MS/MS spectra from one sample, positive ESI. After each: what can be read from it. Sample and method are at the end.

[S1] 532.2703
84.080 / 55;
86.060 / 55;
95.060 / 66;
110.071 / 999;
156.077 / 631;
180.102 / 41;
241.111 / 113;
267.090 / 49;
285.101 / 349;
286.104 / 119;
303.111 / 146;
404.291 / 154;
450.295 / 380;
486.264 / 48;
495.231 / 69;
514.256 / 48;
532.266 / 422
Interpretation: Low-mass fragments fit 156.077 C6H10N3O2+, 110.071 C5H8N3+, 95.060 C5H7N2+, 86.060 C4H8NO+, 84.080 C5H10N+. Often a marker: 110.071 (histidine immonium); isomers are possible. Retention time: 202 s.

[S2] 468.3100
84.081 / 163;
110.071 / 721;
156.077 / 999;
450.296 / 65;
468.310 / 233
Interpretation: Low-mass fragments fit 156.077 C6H10N3O2+, 110.071 C5H8N3+, 84.081 C5H10N+. Often a marker: 110.071 (histidine immonium), 84.081 (lysine or pipecolate immonium); isomers are possible. Retention time: 203 s.

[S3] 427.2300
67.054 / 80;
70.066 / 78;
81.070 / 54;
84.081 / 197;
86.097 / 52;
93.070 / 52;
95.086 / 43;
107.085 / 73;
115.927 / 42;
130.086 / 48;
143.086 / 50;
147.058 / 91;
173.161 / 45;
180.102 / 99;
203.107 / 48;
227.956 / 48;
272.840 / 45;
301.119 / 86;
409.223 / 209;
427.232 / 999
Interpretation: Low-mass fragments fit 143.086 C11H11+, 130.086 C6H12NO2+, 107.085 C8H11+, 95.086 C7H11+, 93.070 C7H9+, 86.097 C5H12N+, 84.081 C5H10N+, 81.070 C6H9+, 70.066 C4H8N+, 67.054 C5H7+. Often a marker: 86.097 (leucine or isoleucine immonium), 84.081 (lysine or pipecolate immonium), 70.066 (proline immonium); isomers are possible. Retention time: 204 s.

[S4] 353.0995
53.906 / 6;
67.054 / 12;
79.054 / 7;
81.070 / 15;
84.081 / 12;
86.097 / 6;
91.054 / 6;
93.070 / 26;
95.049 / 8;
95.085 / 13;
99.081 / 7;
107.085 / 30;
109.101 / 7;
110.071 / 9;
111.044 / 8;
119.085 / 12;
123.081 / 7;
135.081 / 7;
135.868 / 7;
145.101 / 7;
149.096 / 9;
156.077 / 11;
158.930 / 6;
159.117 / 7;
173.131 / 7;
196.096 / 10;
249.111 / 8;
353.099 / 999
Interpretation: Low-mass fragments fit 159.117 C12H15+, 156.077 C6H10N3O2+, 149.096 C10H13O+, 145.101 C11H13+, 135.081 C9H11O+, 123.081 C8H11O+, 119.085 C9H11+, 110.071 C5H8N3+, 109.101 C8H13+, 107.085 C8H11+, 99.081 C6H11O+, 95.085 C7H11+, 95.049 C6H7O+, 93.070 C7H9+, 91.054 C7H7+, 86.097 C5H12N+, 84.081 C5H10N+, 81.070 C6H9+, 79.054 C6H7+, 67.054 C5H7+. Often a marker: 110.071 (histidine immonium), 91.054 (benzyl or tropylium), 86.097 (leucine or isoleucine immonium); isomers are possible. Retention time: 205 s.

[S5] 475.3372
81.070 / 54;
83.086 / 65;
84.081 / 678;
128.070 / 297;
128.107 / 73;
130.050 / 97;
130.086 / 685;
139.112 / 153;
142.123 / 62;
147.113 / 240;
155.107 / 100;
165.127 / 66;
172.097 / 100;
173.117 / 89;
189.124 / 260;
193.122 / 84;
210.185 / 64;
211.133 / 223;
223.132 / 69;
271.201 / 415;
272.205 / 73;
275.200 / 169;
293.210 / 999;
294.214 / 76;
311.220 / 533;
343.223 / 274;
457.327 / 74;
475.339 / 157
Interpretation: Ion formula probably C24H47N2O7+. (p = 0.59). Retention time: 205 s.
Annotated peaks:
- 81.070 C6H9+
- 83.086 C6H11+
- 84.081 C5H10N+
- 128.070 C6H10NO2+
- 128.107 C7H14NO+
- 130.050 C5H8NO3+
- 130.086 C6H12NO2+
- 139.112 C9H15O+
- 142.123 C8H16NO+
- 147.113 C6H15N2O2+
- 155.107 C9H15O2+
- 165.127 C11H17O+
- 172.097 C8H14NO3+
- 173.117 C9H17O3+
- 189.124 C8H17N2O3+
- 193.122 C12H17O2+
- 210.185 C13H24NO+
- 211.133 C12H19O3+
- 223.132 C13H19O3+
- 271.201 C14H27N2O3+
- 311.220 C18H31O4+
- 343.223 C17H31N2O5+
- 457.327 C24H45N2O6+ (H2O lost)
- 475.339 C24H47N2O7+ (precursor)

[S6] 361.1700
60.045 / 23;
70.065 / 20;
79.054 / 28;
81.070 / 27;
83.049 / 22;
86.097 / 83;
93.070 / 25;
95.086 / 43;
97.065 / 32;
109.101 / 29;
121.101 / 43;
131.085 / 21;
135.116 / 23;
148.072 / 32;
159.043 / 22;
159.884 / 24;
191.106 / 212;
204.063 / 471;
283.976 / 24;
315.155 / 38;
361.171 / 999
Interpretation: Low-mass fragments fit 121.101 C9H13+, 109.101 C8H13+, 97.065 C6H9O+, 95.086 C7H11+, 93.070 C7H9+, 86.097 C5H12N+, 81.070 C6H9+, 79.054 C6H7+. Often a marker: 86.097 (leucine or isoleucine immonium); isomers are possible. Retention time: 206 s.

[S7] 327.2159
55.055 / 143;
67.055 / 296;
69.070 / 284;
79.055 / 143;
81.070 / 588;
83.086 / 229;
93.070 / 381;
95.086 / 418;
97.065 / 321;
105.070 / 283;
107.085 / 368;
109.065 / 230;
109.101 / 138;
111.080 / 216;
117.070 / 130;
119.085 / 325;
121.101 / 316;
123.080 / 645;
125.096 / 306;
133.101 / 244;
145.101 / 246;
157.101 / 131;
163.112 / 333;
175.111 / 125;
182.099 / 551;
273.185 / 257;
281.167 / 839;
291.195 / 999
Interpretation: Ion formula probably C18H31O5+. (p = 0.62). Retention time: 206 s.
Annotated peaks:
- 55.055 C4H7+
- 67.055 C5H7+
- 69.070 C5H9+
- 79.055 C6H7+
- 81.070 C6H9+
- 83.086 C6H11+
- 93.070 C7H9+
- 95.086 C7H11+
- 97.065 C6H9O+
- 105.070 C8H9+
- 107.085 C8H11+
- 109.065 C7H9O+
- 109.101 C8H13+
- 111.080 C7H11O+
- 117.070 C9H9+
- 119.085 C9H11+
- 121.101 C9H13+
- 123.080 C8H11O+
- 125.096 C8H13O+
- 133.101 C10H13+
- 145.101 C11H13+
- 157.101 C12H13+
- 163.112 C11H15O+
- 175.111 C12H15O+
- 273.185 C18H25O2+ (3 H2O lost)
- 291.195 C18H27O3+ (2 H2O lost)

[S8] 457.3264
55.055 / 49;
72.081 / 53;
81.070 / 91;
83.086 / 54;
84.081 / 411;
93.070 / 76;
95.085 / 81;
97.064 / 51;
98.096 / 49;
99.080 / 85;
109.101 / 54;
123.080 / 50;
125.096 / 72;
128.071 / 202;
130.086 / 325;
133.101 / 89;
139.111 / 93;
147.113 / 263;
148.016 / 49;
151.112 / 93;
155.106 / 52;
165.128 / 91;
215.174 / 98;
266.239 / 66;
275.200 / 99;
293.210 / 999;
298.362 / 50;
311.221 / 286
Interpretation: Ion formula probably C24H45N2O6+. This scan alone may not settle the call. (p = 0.79). Retention time: 206 s.
Annotated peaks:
- 55.055 C4H7+
- 72.081 C4H10N+
- 81.070 C6H9+
- 83.086 C6H11+
- 84.081 C5H10N+
- 93.070 C7H9+
- 95.085 C7H11+
- 97.064 C6H9O+
- 98.096 C6H12N+
- 99.080 C6H11O+
- 109.101 C8H13+
- 123.080 C8H11O+
- 125.096 C8H13O+
- 128.071 C6H10NO2+
- 130.086 C6H12NO2+
- 133.101 C10H13+
- 139.111 C9H15O+
- 147.113 C6H15N2O2+
- 151.112 C10H15O+
- 155.106 C9H15O2+
- 165.128 C11H17O+
- 293.210 C18H29O3+
- 311.221 C18H31O4+

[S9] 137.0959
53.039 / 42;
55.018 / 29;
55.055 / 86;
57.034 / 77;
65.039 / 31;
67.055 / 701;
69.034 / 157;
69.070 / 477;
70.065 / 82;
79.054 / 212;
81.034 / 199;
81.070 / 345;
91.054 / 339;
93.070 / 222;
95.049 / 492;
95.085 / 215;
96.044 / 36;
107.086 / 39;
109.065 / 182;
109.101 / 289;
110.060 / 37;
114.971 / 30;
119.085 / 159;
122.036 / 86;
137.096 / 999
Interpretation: Precursor loses CO to 109.101, C2H2O to 95.085, C3H6 to 95.049, C2H6O to 91.054. Low-mass fragments fit 119.085 C9H11+, 109.101 C8H13+, 109.065 C7H9O+, 107.086 C8H11+, 95.085 C7H11+, 95.049 C6H7O+, 93.070 C7H9+, 91.054 C7H7+, 81.070 C6H9+, 81.034 C5H5O+, 79.054 C6H7+, 70.065 C4H8N+, 69.070 C5H9+, 69.034 C4H5O+, 67.055 C5H7+, 57.034 C3H5O+, 55.055 C4H7+, 53.039 C4H5+. Often a marker: 91.054 (benzyl or tropylium); isomers are possible. Retention time: 206 s.

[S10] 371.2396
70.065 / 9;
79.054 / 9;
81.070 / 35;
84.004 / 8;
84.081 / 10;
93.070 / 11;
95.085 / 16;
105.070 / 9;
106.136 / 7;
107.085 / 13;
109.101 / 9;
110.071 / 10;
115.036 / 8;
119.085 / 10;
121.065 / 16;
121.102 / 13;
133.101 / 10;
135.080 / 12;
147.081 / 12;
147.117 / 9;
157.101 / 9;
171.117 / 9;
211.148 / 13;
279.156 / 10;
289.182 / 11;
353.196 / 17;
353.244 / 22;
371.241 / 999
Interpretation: Low-mass fragments fit 171.117 C13H15+, 157.101 C12H13+, 147.117 C11H15+, 133.101 C10H13+, 121.102 C9H13+, 121.065 C8H9O+, 119.085 C9H11+, 110.071 C5H8N3+, 109.101 C8H13+, 107.085 C8H11+, 105.070 C8H9+, 95.085 C7H11+, 93.070 C7H9+, 84.081 C5H10N+, 81.070 C6H9+, 79.054 C6H7+, 70.065 C4H8N+. Often a marker: 110.071 (histidine immonium), 84.081 (lysine or pipecolate immonium), 70.065 (proline immonium); isomers are possible. Retention time: 207 s.

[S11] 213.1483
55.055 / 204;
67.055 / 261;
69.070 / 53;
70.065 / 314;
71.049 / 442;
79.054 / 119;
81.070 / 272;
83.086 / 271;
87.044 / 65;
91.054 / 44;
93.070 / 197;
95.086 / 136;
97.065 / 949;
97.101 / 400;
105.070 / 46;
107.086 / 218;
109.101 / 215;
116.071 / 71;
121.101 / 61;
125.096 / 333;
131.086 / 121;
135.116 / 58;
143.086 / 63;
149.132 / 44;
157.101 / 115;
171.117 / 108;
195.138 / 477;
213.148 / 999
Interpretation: Precursor loses H2O to 195.138. Low-mass fragments fit 135.116 C10H15+, 125.096 C8H13O+, 121.101 C9H13+, 109.101 C8H13+, 107.086 C8H11+, 97.101 C7H13+, 97.065 C6H9O+, 95.086 C7H11+, 93.070 C7H9+, 87.044 C4H7O2+, 83.086 C6H11+, 81.070 C6H9+, 79.054 C6H7+, 71.049 C4H7O+, 69.070 C5H9+, 67.055 C5H7+, 55.055 C4H7+. Retention time: 207 s.

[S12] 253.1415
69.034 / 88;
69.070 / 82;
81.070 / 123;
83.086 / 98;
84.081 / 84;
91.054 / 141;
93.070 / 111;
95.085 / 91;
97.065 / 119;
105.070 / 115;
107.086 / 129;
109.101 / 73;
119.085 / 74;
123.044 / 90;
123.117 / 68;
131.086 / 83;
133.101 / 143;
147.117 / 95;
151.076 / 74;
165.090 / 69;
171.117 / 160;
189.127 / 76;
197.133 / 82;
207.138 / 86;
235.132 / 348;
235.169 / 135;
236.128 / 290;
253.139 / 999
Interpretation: Precursor loses H2O to 235.132. Low-mass fragments fit 133.101 C10H13+, 123.117 C9H15+, 123.044 C7H7O2+, 119.085 C9H11+, 109.101 C8H13+, 97.065 C6H9O+, 95.085 C7H11+, 93.070 C7H9+, 84.081 C5H10N+, 83.086 C6H11+, 81.070 C6H9+, 69.070 C5H9+, 69.034 C4H5O+. Often a marker: 84.081 (lysine or pipecolate immonium); isomers are possible. Retention time: 207 s.

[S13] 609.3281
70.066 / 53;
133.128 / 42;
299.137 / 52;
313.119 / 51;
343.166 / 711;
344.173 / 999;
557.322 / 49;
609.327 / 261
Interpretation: Ion formula probably C33H45N4O7+. Class: Tetrapyrroles and derivatives. (p = 0.79). Retention time: 208 s.
Annotated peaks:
- 70.066 C4H8N+
- 313.119 C17H17N2O4+
- 343.166 C19H23N2O4+
- 344.173 C19H24N2O4+•
- 609.327 C33H45N4O7+ (precursor)

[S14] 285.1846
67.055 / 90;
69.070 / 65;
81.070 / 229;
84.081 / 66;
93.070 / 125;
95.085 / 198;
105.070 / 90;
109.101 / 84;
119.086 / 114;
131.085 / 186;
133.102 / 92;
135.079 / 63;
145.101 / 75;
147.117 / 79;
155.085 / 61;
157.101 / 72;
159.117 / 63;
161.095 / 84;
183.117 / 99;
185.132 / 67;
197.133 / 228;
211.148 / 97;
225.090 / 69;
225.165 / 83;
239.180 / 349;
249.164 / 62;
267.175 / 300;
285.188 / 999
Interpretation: Precursor loses H2O to 267.175, 2 H2O to 249.164, CH2O2 to 239.180, C2H4O2 to 225.165. Low-mass fragments fit 159.117 C12H15+, 157.101 C12H13+, 155.085 C12H11+, 147.117 C11H15+, 145.101 C11H13+, 133.102 C10H13+, 131.085 C10H11+, 119.086 C9H11+, 109.101 C8H13+, 105.070 C8H9+, 95.085 C7H11+, 93.070 C7H9+, 84.081 C5H10N+, 81.070 C6H9+, 69.070 C5H9+, 67.055 C5H7+. Often a marker: 84.081 (lysine or pipecolate immonium); isomers are possible. Retention time: 208 s.

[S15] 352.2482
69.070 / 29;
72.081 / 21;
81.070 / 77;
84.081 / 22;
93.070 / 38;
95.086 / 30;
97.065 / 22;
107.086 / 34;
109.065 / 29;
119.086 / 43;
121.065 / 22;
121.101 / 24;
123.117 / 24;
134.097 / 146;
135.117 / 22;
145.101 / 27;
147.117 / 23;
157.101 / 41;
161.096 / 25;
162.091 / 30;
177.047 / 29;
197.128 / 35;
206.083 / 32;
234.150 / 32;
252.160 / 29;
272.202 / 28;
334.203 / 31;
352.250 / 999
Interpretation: Ion formula probably C20H34NO4+. (p = 0.83). Retention time: 209 s.
Annotated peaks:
- 69.070 C5H9+
- 72.081 C4H10N+
- 81.070 C6H9+
- 84.081 C5H10N+
- 93.070 C7H9+
- 95.086 C7H11+
- 97.065 C6H9O+
- 107.086 C8H11+
- 109.065 C7H9O+
- 119.086 C9H11+
- 121.065 C8H9O+
- 121.101 C9H13+
- 123.117 C9H15+
- 134.097 C9H12N+
- 135.117 C10H15+
- 145.101 C11H13+
- 147.117 C11H15+
- 157.101 C12H13+
- 161.096 C11H13O+
- 162.091 C10H12NO+
- 252.160 C14H22NO3+
- 272.202 C18H26NO+ (C2H8O3 lost)
- 352.250 C20H34NO4+ (precursor)

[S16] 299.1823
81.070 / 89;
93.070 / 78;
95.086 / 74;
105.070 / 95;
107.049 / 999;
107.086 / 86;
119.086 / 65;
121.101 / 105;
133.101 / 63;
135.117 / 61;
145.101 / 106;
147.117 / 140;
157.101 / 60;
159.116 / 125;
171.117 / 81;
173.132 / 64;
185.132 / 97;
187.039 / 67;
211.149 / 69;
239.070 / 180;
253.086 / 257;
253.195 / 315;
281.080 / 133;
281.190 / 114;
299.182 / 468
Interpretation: Low-mass fragments fit 173.132 C13H17+, 171.117 C13H15+, 159.116 C12H15+, 157.101 C12H13+, 147.117 C11H15+, 145.101 C11H13+, 135.117 C10H15+, 133.101 C10H13+, 121.101 C9H13+, 119.086 C9H11+, 107.086 C8H11+, 105.070 C8H9+, 95.086 C7H11+, 93.070 C7H9+, 81.070 C6H9+. Retention time: 209 s.

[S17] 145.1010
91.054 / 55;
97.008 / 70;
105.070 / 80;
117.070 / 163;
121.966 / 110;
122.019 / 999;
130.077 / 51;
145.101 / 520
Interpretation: Composition C11H13+; not identified further. Some main peaks are unassigned, so the spectrum may be mixed. Retention time: 210 s.

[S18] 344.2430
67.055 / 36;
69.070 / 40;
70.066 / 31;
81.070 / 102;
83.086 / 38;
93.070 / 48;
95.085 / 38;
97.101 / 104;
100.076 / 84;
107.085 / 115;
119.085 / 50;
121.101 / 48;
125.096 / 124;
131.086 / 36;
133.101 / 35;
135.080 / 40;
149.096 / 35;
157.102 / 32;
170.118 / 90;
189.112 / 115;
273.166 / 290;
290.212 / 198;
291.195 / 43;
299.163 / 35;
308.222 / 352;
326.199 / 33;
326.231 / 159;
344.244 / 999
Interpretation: Ion C18H34NO5+, likely [M+H]+ of C18H33NO5; structure open. (p = 0.72). Retention time: 210 s.
Annotated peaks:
- 67.055 C5H7+
- 69.070 C5H9+
- 70.066 C4H8N+
- 81.070 C6H9+
- 83.086 C6H11+
- 93.070 C7H9+
- 95.085 C7H11+
- 97.101 C7H13+
- 100.076 C5H10NO+
- 107.085 C8H11+
- 119.085 C9H11+
- 121.101 C9H13+
- 125.096 C8H13O+
- 131.086 C10H11+
- 133.101 C10H13+
- 135.080 C9H11O+
- 149.096 C10H13O+
- 157.102 C12H13+
- 170.118 C9H16NO2+
- 189.112 C9H17O4+
- 290.212 C18H28NO2+ (3 H2O lost)
- 291.195 C18H27O3+ (2 H2O + NH3 lost)
- 308.222 C18H30NO3+ (2 H2O lost)
- 344.244 C18H34NO5+ (precursor)

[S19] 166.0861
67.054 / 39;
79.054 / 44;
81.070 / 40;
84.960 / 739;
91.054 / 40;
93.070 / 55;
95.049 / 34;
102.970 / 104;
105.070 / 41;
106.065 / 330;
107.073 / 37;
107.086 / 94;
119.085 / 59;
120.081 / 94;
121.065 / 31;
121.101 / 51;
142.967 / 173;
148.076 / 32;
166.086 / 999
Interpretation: Ion C9H12NO2+, likely [M+H]+ of C9H11NO2; structure open. Retention time: 211 s.

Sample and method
Source: Mus musculus
Instrument: Q Exactive
Strain: C57BL/6N
Sleep: ad libitum
Treatment: BBS (control)
Latitude and longitude as deposited: 42.06 N, 87.67 W
Extract: methanol-water (1:1)
Material: stool
Time: surgery
Method: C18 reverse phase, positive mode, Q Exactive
Title: ONR Primary - Stool
Accession: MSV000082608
